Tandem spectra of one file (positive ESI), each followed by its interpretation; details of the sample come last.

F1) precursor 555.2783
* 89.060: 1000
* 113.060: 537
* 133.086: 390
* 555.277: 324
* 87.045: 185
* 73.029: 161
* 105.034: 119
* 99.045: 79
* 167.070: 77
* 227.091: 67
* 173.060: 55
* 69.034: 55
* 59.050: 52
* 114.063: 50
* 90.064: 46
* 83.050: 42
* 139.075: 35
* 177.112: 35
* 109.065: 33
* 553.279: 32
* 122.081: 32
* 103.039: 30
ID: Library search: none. Candidate ion formulas, none certain: C28H43O11+ 0.27; C26H44NaO11+ 0.10. Fragments with one fitting formula: 89.060 C4H9O2+, 87.045 C4H7O2+, 73.029 C3H5O2+, 59.050 C3H7O+. Possible markers: 89.060 (polyethylene glycol unit). RT 292 s.

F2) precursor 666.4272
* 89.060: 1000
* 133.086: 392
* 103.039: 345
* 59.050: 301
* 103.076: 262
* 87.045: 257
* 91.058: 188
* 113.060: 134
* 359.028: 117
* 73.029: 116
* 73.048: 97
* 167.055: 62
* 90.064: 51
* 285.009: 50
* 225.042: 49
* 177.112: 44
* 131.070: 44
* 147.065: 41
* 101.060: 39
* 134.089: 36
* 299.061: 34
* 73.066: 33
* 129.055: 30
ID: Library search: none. No formula scored well. Fragments with one fitting formula: 103.039 C4H7O3+, 89.060 C4H9O2+, 87.045 C4H7O2+, 73.029 C3H5O2+, 59.050 C3H7O+. Possible markers: 89.060 (polyethylene glycol unit). RT 293 s.

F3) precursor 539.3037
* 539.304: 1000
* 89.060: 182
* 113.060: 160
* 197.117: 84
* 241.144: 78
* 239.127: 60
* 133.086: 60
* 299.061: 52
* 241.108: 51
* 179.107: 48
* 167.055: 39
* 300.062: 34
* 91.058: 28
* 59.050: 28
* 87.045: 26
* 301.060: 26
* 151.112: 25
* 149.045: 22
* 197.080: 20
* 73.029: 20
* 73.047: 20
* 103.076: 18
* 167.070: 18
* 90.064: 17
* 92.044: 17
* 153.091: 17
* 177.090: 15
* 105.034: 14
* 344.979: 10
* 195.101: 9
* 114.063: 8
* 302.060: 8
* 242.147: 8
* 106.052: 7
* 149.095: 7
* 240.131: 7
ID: [M+Na]+ of C23H48O12; best candidate, uncertain: COCCOCCOCCOCCOCCOCCOCCOCCOCCOCCOCCO. Another ion of the same compound would help confirm this. (p = 0.52). RT 293 s.
Peak formulas, by exact mass: 539.304 precursor; 167.055 C5H11O6+; 153.091 C9H13O2+; 151.112 C10H15O+; 149.045 C5H9O5+; 113.060 C6H9O2+; 105.034 C7H5O+; 103.076 C5H11O2+; 89.060 C4H9O2+; 87.045 C4H7O2+; 73.029 C3H5O2+; 59.050 C3H7O+

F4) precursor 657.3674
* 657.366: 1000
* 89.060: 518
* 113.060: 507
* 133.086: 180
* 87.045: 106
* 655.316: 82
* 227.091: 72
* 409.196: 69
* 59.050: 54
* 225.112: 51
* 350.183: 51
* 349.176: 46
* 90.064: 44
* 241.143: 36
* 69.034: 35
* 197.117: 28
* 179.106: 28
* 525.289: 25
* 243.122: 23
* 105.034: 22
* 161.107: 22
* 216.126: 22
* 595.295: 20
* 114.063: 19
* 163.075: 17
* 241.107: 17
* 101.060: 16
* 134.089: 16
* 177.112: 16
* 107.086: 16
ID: [M+Na]+ of C28H58O15, probably HO-PEG14-OH, OCCOCCOCCOCCOCCOCCOCCOCCOCCOCCOCCOCCOCCOCCO. Likely class: Organooxygen compounds. Another ion of the same compound would help confirm this. (p = 0.77). RT 295 s.
Peak formulas, by exact mass: 657.366 precursor; 525.289 C22H46NaO12+; 113.060 C6H9O2+; 105.034 C7H5O+; 89.060 C4H9O2+; 87.045 C4H7O2+; 69.034 C4H5O+; 59.050 C3H7O+

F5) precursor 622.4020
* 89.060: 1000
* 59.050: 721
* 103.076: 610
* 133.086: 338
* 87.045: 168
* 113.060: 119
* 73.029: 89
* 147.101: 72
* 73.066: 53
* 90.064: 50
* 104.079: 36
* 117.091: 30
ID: [M+NH4]+ of C27H56O14; best candidate, uncertain: COCCOCCOCCOCCOCCOCCOCCOCCOCCOCCOCCOCCOCCO. Likely class: Organooxygen compounds. (p = 0.65). RT 295 s.
Peak formulas, by exact mass: 147.101 C7H15O3+; 113.060 C6H9O2+; 103.076 C5H11O2+; 89.060 C4H9O2+; 87.045 C4H7O2+; 73.066 C4H9O+; 73.029 C3H5O2+; 59.050 C3H7O+
Ranked candidates for C27H56O14 [M+NH4]+: 0.65 COCCOCCOCCOCCOCCOCCOCCOCCOCCOCCOCCOCCOCCO; 0.35 not listed

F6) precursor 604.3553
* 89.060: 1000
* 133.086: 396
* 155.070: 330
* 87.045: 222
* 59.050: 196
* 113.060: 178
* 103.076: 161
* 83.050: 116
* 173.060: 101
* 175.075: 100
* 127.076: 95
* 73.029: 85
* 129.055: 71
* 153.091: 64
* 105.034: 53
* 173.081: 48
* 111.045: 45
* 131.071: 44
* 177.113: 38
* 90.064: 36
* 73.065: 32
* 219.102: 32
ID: C26H54NO14+; most likely C26H50O14 as [M+NH4]+. No structure assigned. (p = 0.84). RT 298 s.
Peak formulas, by exact mass: 175.075 C11H11O2+; 173.081 C8H13O4+; 155.070 C8H11O3+; 153.091 C9H13O2+; 131.071 C6H11O3+; 129.055 C6H9O3+; 127.076 C7H11O2+; 113.060 C6H9O2+; 111.045 C6H7O2+; 105.034 C7H5O+; 103.076 C5H11O2+; 89.060 C4H9O2+; 87.045 C4H7O2+; 83.050 C5H7O+; 73.029 C3H5O2+; 59.050 C3H7O+
Ranked candidates for C26H50O14 [M+NH4]+: 0.11 OCCOCCOCCOCCOCCOC1COC2C(OCCOCCOCCOCCOCCO)COC12 (in silico); 0.04 OCCOCCOCCOCCOCCOCCOC1COC2C(OCCOCCOCCOCCO)COC12 (in silico); 0.85 not listed

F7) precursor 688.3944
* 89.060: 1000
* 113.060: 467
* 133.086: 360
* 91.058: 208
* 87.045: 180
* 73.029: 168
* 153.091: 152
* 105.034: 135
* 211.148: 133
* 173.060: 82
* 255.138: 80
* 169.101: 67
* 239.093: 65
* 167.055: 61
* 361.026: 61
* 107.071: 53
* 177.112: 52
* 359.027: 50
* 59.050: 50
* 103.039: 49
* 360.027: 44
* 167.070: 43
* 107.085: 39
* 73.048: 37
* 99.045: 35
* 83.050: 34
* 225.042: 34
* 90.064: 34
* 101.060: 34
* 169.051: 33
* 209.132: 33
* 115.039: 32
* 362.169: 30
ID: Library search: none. Candidate ion formulas, none certain: C34H58NO13+ 0.10. Fragments with one fitting formula: 107.071 C4H11O3+, 89.060 C4H9O2+, 87.045 C4H7O2+, 73.029 C3H5O2+, 59.050 C3H7O+. Possible markers: 89.060 (polyethylene glycol unit). RT 300 s.

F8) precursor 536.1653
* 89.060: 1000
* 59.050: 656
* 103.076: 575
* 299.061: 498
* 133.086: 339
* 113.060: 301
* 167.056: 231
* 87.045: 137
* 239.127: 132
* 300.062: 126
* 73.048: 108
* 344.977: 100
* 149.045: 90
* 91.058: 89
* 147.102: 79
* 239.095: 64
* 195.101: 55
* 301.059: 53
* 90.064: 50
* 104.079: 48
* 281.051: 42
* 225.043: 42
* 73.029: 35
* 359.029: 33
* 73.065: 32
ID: Reads as siloxane background ion. This scan alone may not settle the call. (p = 0.87). RT 301 s.

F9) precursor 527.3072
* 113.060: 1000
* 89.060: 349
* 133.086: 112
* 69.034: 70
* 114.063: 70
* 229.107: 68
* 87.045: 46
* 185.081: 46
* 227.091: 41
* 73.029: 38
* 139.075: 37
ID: Ion formula probably C24H47O12+. (p = 0.74). RT 304 s.
Peak formulas, by exact mass: 229.107 C11H17O5+; 227.091 C11H15O5+; 185.081 C9H13O4+; 113.060 C6H9O2+; 89.060 C4H9O2+; 87.045 C4H7O2+; 69.034 C4H5O+

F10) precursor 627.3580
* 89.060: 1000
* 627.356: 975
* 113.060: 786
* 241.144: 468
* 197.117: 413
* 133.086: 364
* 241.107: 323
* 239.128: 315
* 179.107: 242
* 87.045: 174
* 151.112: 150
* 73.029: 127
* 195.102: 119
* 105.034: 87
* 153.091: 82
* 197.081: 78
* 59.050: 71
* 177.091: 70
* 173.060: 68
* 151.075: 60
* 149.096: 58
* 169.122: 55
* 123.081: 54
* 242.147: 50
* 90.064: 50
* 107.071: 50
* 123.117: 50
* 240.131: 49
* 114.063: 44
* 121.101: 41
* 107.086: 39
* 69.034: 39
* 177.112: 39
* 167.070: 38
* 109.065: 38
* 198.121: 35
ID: [M+Na]+ of C27H56O14; best candidate, uncertain: COCCOCCOCCOCCOCCOCCOCCOCCOCCOCCOCCOCCOCCO. Likely class: Organooxygen compounds. Another ion of the same compound would help confirm this. (p = 0.58). RT 305 s.
Peak formulas, by exact mass: 627.356 precursor; 153.091 C9H13O2+; 151.075 C9H11O2+; 123.117 C9H15+; 123.081 C8H11O+; 121.101 C9H13+; 113.060 C6H9O2+; 107.071 C4H11O3+; 105.034 C7H5O+; 89.060 C4H9O2+; 87.045 C4H7O2+; 73.029 C3H5O2+; 59.050 C3H7O+

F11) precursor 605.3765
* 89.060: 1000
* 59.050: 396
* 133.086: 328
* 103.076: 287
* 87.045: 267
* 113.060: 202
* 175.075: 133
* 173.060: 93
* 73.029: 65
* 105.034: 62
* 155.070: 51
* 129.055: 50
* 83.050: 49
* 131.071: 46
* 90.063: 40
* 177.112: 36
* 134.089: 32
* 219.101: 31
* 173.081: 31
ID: Ion formula probably C27H57O14+. Another ion of the same compound would help confirm this. (p = 0.89). RT 305 s.
Peak formulas, by exact mass: 175.075 C11H11O2+; 155.070 C8H11O3+; 131.071 C6H11O3+; 129.055 C6H9O3+; 113.060 C6H9O2+; 105.034 C7H5O+; 103.076 C5H11O2+; 89.060 C4H9O2+; 87.045 C4H7O2+; 83.050 C5H7O+; 73.029 C3H5O2+; 59.050 C3H7O+

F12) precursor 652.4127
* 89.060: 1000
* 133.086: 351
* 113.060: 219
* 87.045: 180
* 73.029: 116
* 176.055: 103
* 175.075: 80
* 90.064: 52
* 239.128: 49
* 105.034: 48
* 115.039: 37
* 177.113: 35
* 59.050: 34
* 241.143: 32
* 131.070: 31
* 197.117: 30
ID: [M+NH4]+ of C28H58O15; best candidate, uncertain: HO-PEG14-OH, OCCOCCOCCOCCOCCOCCOCCOCCOCCOCCOCCOCCOCCOCCO. (p = 0.61). RT 306 s.
Peak formulas, by exact mass: 239.128 C13H19O4+; 176.055 C6H10NO5+; 175.075 C11H11O2+; 113.060 C6H9O2+; 105.034 C7H5O+; 89.060 C4H9O2+; 87.045 C4H7O2+; 73.029 C3H5O2+
Ranked candidates for C28H58O15 [M+NH4]+: 0.61 HO-PEG14-OH, OCCOCCOCCOCCOCCOCCOCCOCCOCCOCCOCCOCCOCCOCCO; 0.39 not listed

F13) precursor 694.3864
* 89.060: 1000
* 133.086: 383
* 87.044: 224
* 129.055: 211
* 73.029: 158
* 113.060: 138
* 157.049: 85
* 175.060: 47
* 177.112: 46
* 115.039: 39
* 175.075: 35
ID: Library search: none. No formula scored well. Fragments with one fitting formula: 89.060 C4H9O2+, 87.044 C4H7O2+, 73.029 C3H5O2+. Possible markers: 89.060 (polyethylene glycol unit). RT 307 s.

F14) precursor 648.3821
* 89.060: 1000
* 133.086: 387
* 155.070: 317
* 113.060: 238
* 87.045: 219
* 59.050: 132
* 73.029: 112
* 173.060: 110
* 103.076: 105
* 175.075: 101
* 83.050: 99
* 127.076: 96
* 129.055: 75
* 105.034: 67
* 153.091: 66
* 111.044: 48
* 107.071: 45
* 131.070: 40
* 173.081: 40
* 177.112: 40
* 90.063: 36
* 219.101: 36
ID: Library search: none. Candidate ion formulas, none certain: C28H58NO15+ 0.22. Fragments with one fitting formula: 89.060 C4H9O2+, 87.045 C4H7O2+, 73.029 C3H5O2+, 59.050 C3H7O+. Possible markers: 89.060 (polyethylene glycol unit). RT 308 s.

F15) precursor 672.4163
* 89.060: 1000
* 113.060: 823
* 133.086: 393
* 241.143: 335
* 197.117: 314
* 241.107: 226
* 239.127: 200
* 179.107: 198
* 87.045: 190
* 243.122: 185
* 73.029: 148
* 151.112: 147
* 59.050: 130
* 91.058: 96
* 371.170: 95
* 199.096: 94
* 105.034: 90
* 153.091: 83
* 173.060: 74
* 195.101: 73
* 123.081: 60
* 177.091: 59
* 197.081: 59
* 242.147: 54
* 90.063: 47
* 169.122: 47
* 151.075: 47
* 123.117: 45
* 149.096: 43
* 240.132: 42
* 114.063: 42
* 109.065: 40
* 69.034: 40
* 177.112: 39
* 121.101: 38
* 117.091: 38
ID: Ion formula probably C31H62NO14+. (p = 0.61). RT 309 s.
Peak formulas, by exact mass: 243.122 C12H19O5+; 241.143 C13H21O4+; 241.107 C12H17O5+; 239.127 C13H19O4+; 199.096 C10H15O4+; 197.117 C11H17O3+; 197.081 C10H13O4+; 195.101 C11H15O3+; 179.107 C11H15O2+; 177.091 C11H13O2+; 169.122 C10H17O2+; 153.091 C9H13O2+; 151.112 C10H15O+; 151.075 C9H11O2+; 149.096 C10H13O+; 123.117 C9H15+; 123.081 C8H11O+; 113.060 C6H9O2+; 109.065 C7H9O+; 105.034 C7H5O+; 89.060 C4H9O2+; 87.045 C4H7O2+; 73.029 C3H5O2+; 69.034 C4H5O+; 59.050 C3H7O+

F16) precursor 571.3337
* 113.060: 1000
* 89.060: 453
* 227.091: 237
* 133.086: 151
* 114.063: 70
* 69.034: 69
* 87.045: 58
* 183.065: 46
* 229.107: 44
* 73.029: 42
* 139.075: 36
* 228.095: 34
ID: Ion formula probably C26H51O13+. (p = 0.61). RT 310 s.
Peak formulas, by exact mass: 229.107 C11H17O5+; 227.091 C11H15O5+; 183.065 C9H11O4+; 113.060 C6H9O2+; 89.060 C4H9O2+; 87.045 C4H7O2+; 73.029 C3H5O2+; 69.034 C4H5O+
Ranked candidates for C26H50O13 [M+H]+: 0.40 C=C(C)C(=O)OCCOCCOCCOCCOCCOCCOCCOCCOCCOCCOCCO; 0.60 not listed

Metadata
Sample origin: Theonella swinhoei
MS platform: Q Exactive
Run details: strain: yellow chemotype
Title: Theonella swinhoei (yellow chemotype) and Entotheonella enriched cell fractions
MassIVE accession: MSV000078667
